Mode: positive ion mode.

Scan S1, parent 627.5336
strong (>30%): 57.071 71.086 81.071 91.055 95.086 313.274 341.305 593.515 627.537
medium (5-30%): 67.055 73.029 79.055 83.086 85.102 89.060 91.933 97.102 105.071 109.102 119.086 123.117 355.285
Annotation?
Small ions: 123.117 C9H15+, 109.102 C8H13+, 105.071 C8H9+, 97.102 C7H13+, 95.086 C7H11+, 91.055 C7H7+, 89.060 C4H9O2+, 85.102 C6H13+, 83.086 C6H11+, 81.071 C6H9+, 79.055 C6H7+, 73.029 C3H5O2+, 71.086 C5H11+, 67.055 C5H7+, 57.071 C4H9+. No confident formula. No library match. Retention 12.2 min.

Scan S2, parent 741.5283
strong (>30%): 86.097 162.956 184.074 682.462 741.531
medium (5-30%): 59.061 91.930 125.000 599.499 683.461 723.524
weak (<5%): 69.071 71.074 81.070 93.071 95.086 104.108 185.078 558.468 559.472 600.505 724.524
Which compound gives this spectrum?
A weak lead: PE 36:4, C41H74NO8P, [M+H]+. What was isolated is the M+1 isotope of that ion. Estimated probability 0.52. Retention 12.1 min.

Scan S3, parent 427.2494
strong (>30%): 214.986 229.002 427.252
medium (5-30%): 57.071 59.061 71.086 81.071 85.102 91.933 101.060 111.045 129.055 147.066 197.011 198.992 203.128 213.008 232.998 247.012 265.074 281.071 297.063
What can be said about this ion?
Small ions: 85.102 C6H13+, 81.071 C6H9+, 71.086 C5H11+, 59.061 C2H7N2+, 57.071 C4H9+. No confident formula. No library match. Retention 12.3 min.

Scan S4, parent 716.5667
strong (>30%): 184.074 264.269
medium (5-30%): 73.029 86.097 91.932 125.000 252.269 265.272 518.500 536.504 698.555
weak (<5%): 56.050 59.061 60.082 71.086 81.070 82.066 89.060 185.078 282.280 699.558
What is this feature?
Neutral losses: C6H12O6 to 536.504. Small ions: 86.097 C5H12N+, 73.029 C3H5O2+. Formula candidates: C47H74NO4+ 0.20. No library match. Retention 12.2 min.

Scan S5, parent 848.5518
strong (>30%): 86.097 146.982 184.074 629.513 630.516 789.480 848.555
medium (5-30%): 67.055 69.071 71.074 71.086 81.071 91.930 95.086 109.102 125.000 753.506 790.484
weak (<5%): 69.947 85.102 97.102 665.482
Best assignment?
Neutral losses: C3H9N to 789.480. Small ions: 109.102 C8H13+, 95.086 C7H11+, 86.097 C5H12N+, 81.071 C6H9+, 71.086 C5H11+, 69.071 C5H9+, 67.055 C5H7+. No confident formula. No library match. Retention 12.2 min.

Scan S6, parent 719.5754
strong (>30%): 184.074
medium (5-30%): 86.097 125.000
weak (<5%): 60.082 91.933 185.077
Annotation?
Likely formula C39H79N2O7P ([M+H]+, ion C39H80N2O7P+). Estimated probability 0.86. Retention 12.3 min.
Annotated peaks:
- 184.074: C5H15NO4P+
- 86.097: C5H12N+
- 60.082: C3H10N+

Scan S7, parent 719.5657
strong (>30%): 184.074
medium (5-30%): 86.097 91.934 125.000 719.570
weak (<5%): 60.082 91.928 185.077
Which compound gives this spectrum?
Likely formula C39H79N2O7P ([M+H]+, ion C39H80N2O7P+). Estimated probability 0.86. Retention 12.2 min.
Annotated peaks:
- 719.570: C39H80N2O7P+ (precursor)
- 184.074: C5H15NO4P+
- 86.097: C5H12N+
- 60.082: C3H10N+

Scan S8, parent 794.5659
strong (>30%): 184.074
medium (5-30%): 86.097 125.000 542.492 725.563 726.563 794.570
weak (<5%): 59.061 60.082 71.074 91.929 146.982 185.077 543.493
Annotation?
Ion formula probably C45H81NO8P+. Retention 12.1 min.
Annotated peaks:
- 794.570: C45H81NO8P+ (precursor)
- 184.074: C5H15NO4P+
- 125.000: C2H6O4P+
- 86.097: C5H12N+
- 60.082: C3H10N+

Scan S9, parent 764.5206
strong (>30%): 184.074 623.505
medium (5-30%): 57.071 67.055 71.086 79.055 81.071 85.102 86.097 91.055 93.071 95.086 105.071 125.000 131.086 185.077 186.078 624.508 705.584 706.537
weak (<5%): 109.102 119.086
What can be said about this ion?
Ion formula probably C43H75NO8P+. Estimated probability 0.76. Retention 12.2 min.
Annotated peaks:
- 184.074: C5H15NO4P+
- 131.086: C10H11+
- 125.000: C2H6O4P+
- 119.086: C9H11+
- 109.102: C8H13+
- 105.071: C8H9+
- 95.086: C7H11+
- 93.071: C7H9+
- 91.055: C7H7+
- 86.097: C5H12N+
- 85.102: C6H13+
- 81.071: C6H9+
- 79.055: C6H7+
- 71.086: C5H11+
- 67.055: C5H7+
- 57.071: C4H9+

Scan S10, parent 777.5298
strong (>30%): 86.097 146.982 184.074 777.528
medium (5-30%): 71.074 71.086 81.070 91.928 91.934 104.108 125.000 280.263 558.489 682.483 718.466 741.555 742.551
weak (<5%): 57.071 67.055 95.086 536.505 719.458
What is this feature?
Neutral losses: HCl to 741.555. Small ions: 104.108 C5H14NO+, 86.097 C5H12N+, 81.070 C6H9+, 71.086 C5H11+. No confident formula. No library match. Retention 12.4 min.

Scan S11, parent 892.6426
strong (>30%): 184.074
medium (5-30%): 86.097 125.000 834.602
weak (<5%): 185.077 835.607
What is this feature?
Ion formula probably C51H91NO9P+. Retention 12.4 min.
Annotated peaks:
- 834.602: C48H85NO8P+ (loss of C3H6O)
- 184.074: C5H15NO4P+
- 125.000: C2H6O4P+
- 86.097: C5H12N+

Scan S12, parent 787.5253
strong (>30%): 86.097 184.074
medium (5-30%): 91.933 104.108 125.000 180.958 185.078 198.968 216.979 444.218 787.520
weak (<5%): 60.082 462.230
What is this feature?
Small ions: 104.108 C5H14NO+, 86.097 C5H12N+. No confident formula. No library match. Retention 12.2 min.

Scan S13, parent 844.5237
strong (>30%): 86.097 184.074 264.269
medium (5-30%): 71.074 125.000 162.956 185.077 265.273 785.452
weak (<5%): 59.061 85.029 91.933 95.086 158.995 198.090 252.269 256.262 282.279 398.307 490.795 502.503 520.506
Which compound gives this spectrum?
Likely the lipid PC 38:6 (C46H80NO8P, [M+K]+). This ion alone may not settle the call. Estimated probability 0.76. Retention 12.1 min.
Annotated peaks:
- 785.452: C43H71KO8P+ (loss of C3H9N)
- 264.269: C18H34N+
- 162.956: C2H5KO4P+
- 95.086: C7H11+
- 86.097: C5H12N+

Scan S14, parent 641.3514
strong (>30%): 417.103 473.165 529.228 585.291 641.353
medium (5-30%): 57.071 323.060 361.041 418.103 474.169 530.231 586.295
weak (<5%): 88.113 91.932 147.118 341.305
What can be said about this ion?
Neutral losses: C4H8 to 585.291. Small ions: 57.071 C4H9+. No confident formula. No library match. Retention 12.4 min.

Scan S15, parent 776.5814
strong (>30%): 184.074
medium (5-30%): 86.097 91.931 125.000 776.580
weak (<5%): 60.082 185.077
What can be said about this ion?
Likely formula C42H82NO9P ([M+H]+, ion C42H83NO9P+). Likely class: Glycerophospholipids. Estimated probability 0.85. Retention 12.1 min.
Annotated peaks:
- 776.580: C42H83NO9P+ (precursor)
- 184.074: C5H15NO4P+
- 125.000: C2H6O4P+
- 86.097: C5H12N+

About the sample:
Source: Homo sapiens
Acquired on: Q-Exactive
Study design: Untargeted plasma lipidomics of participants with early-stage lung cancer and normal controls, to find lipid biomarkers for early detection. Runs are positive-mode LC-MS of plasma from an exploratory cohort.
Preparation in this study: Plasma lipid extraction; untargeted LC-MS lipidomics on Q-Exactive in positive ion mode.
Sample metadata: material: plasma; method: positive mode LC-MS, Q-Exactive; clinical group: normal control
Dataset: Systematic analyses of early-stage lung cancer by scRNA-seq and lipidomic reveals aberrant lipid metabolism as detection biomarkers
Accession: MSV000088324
